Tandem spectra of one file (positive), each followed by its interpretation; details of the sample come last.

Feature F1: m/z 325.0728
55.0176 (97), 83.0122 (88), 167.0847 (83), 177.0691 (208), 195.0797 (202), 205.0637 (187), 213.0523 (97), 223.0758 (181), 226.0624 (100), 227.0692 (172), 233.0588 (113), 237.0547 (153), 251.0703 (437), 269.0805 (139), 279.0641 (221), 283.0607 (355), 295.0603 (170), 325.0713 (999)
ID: Mass differences fit CH2O2 to 279.0641. Small ions: 83.0122 C4H3O2+, 55.0176 C3H3O+. Tentative formulas, best first: C15H14FO7+ 0.29. RT = 311 s

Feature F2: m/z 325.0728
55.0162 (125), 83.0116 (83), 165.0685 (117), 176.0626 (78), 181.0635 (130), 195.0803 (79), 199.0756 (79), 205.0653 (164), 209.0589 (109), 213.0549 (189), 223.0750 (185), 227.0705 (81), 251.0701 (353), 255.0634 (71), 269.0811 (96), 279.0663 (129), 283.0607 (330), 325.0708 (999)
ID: Mass differences fit C2H2O3 to 251.0701. Small ions: 83.0116 C4H3O2+. RT = 318 s

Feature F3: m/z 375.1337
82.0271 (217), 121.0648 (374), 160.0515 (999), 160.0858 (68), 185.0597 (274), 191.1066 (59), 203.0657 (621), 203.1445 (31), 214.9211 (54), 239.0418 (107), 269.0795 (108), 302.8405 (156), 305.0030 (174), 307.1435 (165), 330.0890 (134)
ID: Small ions: 121.0648 C8H9O+. Tentative formulas, best first: C15H24N2O7P+ 0.15. RT = 312 s

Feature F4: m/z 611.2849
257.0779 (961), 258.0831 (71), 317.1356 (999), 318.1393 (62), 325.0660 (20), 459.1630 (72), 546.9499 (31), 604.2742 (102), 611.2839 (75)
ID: Tentative formulas, best first: C32H44NaO10+ 0.22. RT = 310 s

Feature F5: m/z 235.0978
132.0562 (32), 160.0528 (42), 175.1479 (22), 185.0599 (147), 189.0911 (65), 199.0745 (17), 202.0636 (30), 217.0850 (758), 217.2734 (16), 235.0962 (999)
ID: Ion C13H15O4+, likely [M+H]+ of C13H14O4; structure open. A better scan would help confirm this. Confidence 0.75. RT = 309 s.
Annotated peaks: 235.0962: C13H15O4+ precursor | 217.0850: C13H13O3+ loss of H2O

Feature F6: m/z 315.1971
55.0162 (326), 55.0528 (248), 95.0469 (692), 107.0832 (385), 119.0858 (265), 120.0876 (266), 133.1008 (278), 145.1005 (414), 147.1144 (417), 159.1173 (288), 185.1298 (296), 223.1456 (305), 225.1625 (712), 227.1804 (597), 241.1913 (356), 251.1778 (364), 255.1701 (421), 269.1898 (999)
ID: The ion is C20H27O3+. RT = 302 s

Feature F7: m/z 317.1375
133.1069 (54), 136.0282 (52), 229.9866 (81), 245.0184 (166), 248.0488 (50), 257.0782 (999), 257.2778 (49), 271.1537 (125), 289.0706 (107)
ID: Best ion formula, uncertain: C16H22NaO5+. A better scan would help confirm this. RT = 312 s

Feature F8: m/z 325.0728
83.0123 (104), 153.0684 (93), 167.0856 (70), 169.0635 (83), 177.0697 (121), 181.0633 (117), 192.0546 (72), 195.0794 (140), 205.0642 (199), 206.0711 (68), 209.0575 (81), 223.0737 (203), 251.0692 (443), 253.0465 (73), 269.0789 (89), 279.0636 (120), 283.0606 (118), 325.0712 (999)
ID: Mass differences fit CH2O2 to 279.0636, C2H2O3 to 251.0692. Tentative formulas, best first: C18H13O6+ 0.85. If C18H13O6+: fragment formulas: 279.0636 C17H11O4+, 269.0789 C16H13O4+, 253.0465 C15H9O4+, 251.0692 C16H11O3+, 223.0737 C15H11O2+, 209.0575 C14H9O2+, 205.0642 C15H9O+, 195.0794 C14H11O+, 181.0633 C13H9O+, 177.0697 C14H9+, 169.0635 C12H9O+, 153.0684 C12H9+, 83.0123 C4H3O2+. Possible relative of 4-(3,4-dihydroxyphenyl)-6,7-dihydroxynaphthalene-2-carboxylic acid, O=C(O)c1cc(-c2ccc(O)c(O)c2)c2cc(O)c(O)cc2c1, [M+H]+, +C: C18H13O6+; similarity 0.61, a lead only. RT = 320 s

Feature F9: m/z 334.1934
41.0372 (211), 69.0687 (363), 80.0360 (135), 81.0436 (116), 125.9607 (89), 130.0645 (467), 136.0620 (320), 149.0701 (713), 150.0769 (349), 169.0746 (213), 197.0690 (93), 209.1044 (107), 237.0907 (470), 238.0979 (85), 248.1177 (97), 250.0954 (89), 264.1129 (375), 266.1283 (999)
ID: Mass differences fit C5H8 to 266.1283. Small ions: 130.0645 C9H8N+, 81.0436 C4H5N2+, 69.0687 C5H9+. Often a marker: 130.0645 (indole methylene); isomers are possible. RT = 301 s

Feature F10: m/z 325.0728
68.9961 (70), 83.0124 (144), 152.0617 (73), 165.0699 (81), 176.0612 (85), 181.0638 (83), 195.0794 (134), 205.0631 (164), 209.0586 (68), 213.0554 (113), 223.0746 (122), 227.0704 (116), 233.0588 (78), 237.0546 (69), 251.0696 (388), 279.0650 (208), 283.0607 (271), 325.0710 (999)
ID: Mass differences fit C2H2O3 to 251.0696. Small ions: 83.0124 C4H3O2+. RT = 311 s

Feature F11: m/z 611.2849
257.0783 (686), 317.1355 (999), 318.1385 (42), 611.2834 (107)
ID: Tentative formulas, best first: C27H48O13P+ 0.09. RT = 305 s

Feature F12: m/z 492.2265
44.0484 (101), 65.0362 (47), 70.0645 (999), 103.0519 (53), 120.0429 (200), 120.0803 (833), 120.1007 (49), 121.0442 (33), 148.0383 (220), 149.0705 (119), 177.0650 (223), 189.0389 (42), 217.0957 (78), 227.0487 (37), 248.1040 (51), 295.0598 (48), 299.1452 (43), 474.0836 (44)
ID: Best ion formula, uncertain: C26H30N5O5+. Confidence 0.68. RT = 302 s.
Annotated peaks: 295.0598: C17H11O5+ loss of C9H19N5 | 217.0957: C12H13N2O2+ | 189.0389: C8H5N4O2+ | 177.0650: C9H9N2O2+ | 149.0705: C8H9N2O+ | 148.0383: C8H6NO2+ | 120.1007: C5H14NO2+ | 120.0803: C8H10N+ | 120.0429: C7H6NO+ | 70.0645: C4H8N+ | 44.0484: C2H6N+

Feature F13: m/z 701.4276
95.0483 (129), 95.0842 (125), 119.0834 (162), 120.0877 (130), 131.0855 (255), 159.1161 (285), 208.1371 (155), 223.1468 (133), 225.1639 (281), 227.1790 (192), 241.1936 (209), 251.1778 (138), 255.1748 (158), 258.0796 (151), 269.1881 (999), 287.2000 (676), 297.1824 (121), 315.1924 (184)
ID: Best ion formula, uncertain: C40H61O10+. Confidence 0.57. RT = 303 s.
Annotated peaks: 315.1924: C20H27O3+ | 297.1824: C20H25O2+ | 287.2000: C19H27O2+ | 269.1881: C19H25O+ | 251.1778: C19H23+ | 241.1936: C18H25+ | 227.1790: C17H23+ | 223.1468: C17H19+ | 159.1161: C12H15+ | 131.0855: C10H11+ | 95.0842: C7H11+ | 95.0483: C6H7O+

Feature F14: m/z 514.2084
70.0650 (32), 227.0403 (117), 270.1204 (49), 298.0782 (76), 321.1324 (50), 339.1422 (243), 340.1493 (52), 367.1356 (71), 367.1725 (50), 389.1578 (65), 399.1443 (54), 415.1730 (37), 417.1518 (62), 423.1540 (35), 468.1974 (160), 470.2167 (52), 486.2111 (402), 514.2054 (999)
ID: Ion C26H29N5NaO5+, likely [M+Na]+ of C26H29N5O5; structure open. Class: Carboxylic acids and derivatives. This ion alone may not settle the call. Confidence 0.88. RT = 300 s.
Annotated peaks: 514.2054: C26H29N5NaO5+ precursor | 468.1974: C25H27N5NaO3+ loss of CH2O2 | 70.0650: C4H8N+

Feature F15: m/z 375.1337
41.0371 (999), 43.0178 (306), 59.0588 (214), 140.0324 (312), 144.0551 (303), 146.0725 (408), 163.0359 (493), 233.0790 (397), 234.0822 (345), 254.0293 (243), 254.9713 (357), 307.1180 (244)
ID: Small ions: 140.0324 C6H6NO3+, 43.0178 C2H3O+. RT = 310 s

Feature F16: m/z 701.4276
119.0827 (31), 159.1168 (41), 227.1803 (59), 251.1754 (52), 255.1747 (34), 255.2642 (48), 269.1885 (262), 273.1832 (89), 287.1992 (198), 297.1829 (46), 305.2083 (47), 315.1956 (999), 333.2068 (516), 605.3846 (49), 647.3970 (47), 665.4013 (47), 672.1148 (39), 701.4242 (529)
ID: Tentative formulas, best first: C42H55F2N4O3+ 0.28. RT = 303 s

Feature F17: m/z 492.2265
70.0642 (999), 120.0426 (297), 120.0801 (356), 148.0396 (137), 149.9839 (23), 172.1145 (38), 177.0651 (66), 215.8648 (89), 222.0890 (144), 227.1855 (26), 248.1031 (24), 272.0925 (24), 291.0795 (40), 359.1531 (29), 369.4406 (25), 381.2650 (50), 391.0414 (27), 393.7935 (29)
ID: Best ion formula, uncertain: C26H30N5O5+. Confidence 0.68. RT = 304 s.
Annotated peaks: 222.0890: C15H12NO+ | 177.0651: C9H9N2O2+ | 120.0801: C8H10N+ | 120.0426: C7H6NO+ | 70.0642: C4H8N+

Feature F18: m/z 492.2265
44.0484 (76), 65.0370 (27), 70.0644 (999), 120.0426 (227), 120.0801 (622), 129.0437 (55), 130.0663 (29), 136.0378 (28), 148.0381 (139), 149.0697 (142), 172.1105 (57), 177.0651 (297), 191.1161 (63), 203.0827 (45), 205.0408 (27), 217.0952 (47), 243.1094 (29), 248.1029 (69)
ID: Best ion formula, uncertain: C26H30N5O5+. Confidence 0.68. RT = 300 s.
Annotated peaks: 217.0952: C12H13N2O2+ | 191.1161: C11H15N2O+ | 177.0651: C9H9N2O2+ | 172.1105: C12H14N+ | 149.0697: C8H9N2O+ | 148.0381: C8H6NO2+ | 129.0437: C8H5N2+ | 120.0801: C8H10N+ | 120.0426: C7H6NO+ | 70.0644: C4H8N+ | 44.0484: C2H6N+

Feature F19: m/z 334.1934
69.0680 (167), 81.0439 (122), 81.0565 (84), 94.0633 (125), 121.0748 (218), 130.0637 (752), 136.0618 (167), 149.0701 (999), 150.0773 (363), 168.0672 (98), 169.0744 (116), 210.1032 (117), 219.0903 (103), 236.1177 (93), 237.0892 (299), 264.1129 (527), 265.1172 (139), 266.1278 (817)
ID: Best ion formula, uncertain: C21H24N3O+. A better scan would help confirm this. Confidence 0.77. RT = 300 s.
Annotated peaks: 266.1278: C16H16N3O+ loss of C5H8 | 264.1129: C16H14N3O+ loss of C5H10 | 237.0892: C14H11N3O+• | 219.0903: C15H11N2+ loss of C6H13NO | 210.1032: C15H14O+• | 169.0744: C11H9N2+ loss of C10H15NO | 150.0773: C8H10N2O+• | 149.0701: C8H9N2O+ loss of C13H15N | 136.0618: C7H8N2O+• | 130.0637: C9H8N+ | 121.0748: C7H9N2+ | 81.0439: C4H5N2+

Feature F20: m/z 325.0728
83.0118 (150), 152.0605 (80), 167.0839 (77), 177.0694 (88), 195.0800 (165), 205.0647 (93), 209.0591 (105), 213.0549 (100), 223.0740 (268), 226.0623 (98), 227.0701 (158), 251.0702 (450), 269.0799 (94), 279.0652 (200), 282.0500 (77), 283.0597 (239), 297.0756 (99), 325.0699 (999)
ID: Ion C18H13O6+, likely [M+H]+ of C18H12O6; structure open. Confidence 0.96. RT = 313 s.
Structure candidates for C18H12O6 [M+H]+, most likely first: SMA-76a, Cc1cc(O)cc2oc3cc4cc(=O)cc(O)c4c(O)c3c(O)c12, p=12% | O=C1c2c(O)cc(O)cc2Cc2cc3cc(O)cc(O)c3c(O)c21 (in silico), p=9% | other, p=79%
Annotated peaks: 325.0699: C18H13O6+ precursor | 283.0597: C16H11O5+ loss of C2H2O | 282.0500: C16H10O5+• | 269.0799: C16H13O4+ loss of C2O2 | 223.0740: C15H11O2+ loss of C3H2O4 | 209.0591: C14H9O2+ loss of C4H4O4 | 195.0800: C14H11O+ loss of C4H2O5 | 177.0694: C14H9+ loss of C4H4O6 | 152.0605: C12H8+• | 83.0118: C4H3O2+

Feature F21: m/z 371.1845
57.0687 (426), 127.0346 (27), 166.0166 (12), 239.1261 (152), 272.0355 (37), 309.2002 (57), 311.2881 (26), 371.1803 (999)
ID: Best ion formula, uncertain: C20H28NaO5+. Confidence 0.66. RT = 318 s.
Annotated peaks: 371.1803: C20H28NaO5+ precursor | 239.1261: C13H19O4+ loss of C7H9NaO | 57.0687: C4H9+

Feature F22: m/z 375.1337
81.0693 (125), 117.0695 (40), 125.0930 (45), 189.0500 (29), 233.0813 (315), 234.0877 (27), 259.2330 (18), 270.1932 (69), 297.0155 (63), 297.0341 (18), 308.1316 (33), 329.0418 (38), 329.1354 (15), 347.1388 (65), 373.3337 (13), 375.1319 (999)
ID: Small ions: 117.0695 C9H9+, 81.0693 C6H9+. RT = 309 s

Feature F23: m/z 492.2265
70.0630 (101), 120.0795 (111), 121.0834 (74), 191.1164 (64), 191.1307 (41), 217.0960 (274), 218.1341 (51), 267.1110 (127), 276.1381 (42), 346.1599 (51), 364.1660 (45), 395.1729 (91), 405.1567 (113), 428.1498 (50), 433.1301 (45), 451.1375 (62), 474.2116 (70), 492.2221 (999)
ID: Best ion formula, uncertain: C26H30N5O5+. Confidence 0.57. RT = 304 s.
Structure candidates for C26H29N5O5 [M+H]+, most likely first: Versicotide F, CC1NC(=O)c2ccccc2NC(=O)C(C)N(C)C(=O)c2ccccc2NC(=O)C2CCCN2C1=O, p=17% | Versicotide E, CC1NC(=O)c2ccccc2NC(=O)C2CCCN2C(=O)c2ccccc2NC(=O)C(C)N(C)C1=O, p=5% | other, p=78%
Annotated peaks: 492.2221: C26H30N5O5+ precursor | 474.2116: C26H28N5O4+ loss of H2O | 395.1729: C24H21N5O+• | 346.1599: C17H22N4O4+• | 267.1110: C16H15N2O2+ | 217.0960: C12H13N2O2+ | 191.1164: C11H15N2O+ | 120.0795: C8H10N+

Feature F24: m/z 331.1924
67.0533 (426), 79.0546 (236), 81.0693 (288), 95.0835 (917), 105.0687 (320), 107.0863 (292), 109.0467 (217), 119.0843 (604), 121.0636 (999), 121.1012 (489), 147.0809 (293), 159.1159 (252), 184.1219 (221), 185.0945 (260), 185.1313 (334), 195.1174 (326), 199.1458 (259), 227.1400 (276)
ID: Ion C20H27O4+, likely [M+H]+ of C20H26O4; structure open. Confidence 0.78. RT = 318 s.
Annotated peaks: 227.1400: C16H19O+ loss of C4H8O3 | 199.1458: C15H19+ loss of C5H8O4 | 185.1313: C14H17+ loss of C6H10O4 | 185.0945: C13H13O+ loss of C7H14O3 | 159.1159: C12H15+ loss of C8H12O4 | 121.1012: C9H13+ | 121.0636: C8H9O+ | 119.0843: C9H11+ | 105.0687: C8H9+ | 81.0693: C6H9+ | 79.0546: C6H7+ | 67.0533: C5H7+

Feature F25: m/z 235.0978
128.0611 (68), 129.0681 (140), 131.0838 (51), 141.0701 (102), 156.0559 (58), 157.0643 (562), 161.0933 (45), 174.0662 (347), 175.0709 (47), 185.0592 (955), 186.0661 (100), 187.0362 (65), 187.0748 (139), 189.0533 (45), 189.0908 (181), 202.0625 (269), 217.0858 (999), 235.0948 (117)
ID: Ion C13H15O4+, likely [M+H]+ of C13H14O4; structure open. Confidence 0.81. RT = 307 s.
Annotated peaks: 235.0948: C13H15O4+ precursor | 189.0908: C12H13O2+ loss of CH2O2 | 189.0533: C11H9O3+ loss of C2H6O | 187.0748: C12H11O2+ loss of CH4O2 | 185.0592: C12H9O2+ loss of CH6O2 | 174.0662: C11H10O2+• | 157.0643: C11H9O+ loss of C2H6O3 | 131.0838: C10H11+ loss of C3H4O4 | 129.0681: C10H9+ loss of C3H6O4

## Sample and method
Species: Aspergillus parvulus
MS platform: 6545 Q-TOF LC/MS
Study design: Screening of filamentous fungi for production of quinones (toluquinone, terreic acid, anthraquinones) on several agar and liquid media. Extracts of colonies, agar or supernatant were analysed by UHPLC-DAD-QTOF MS to see which strains and media yield the quinones.
Setting: agar plate screening
Strain: IBT 22039
Medium: potato dextrose agar
Title: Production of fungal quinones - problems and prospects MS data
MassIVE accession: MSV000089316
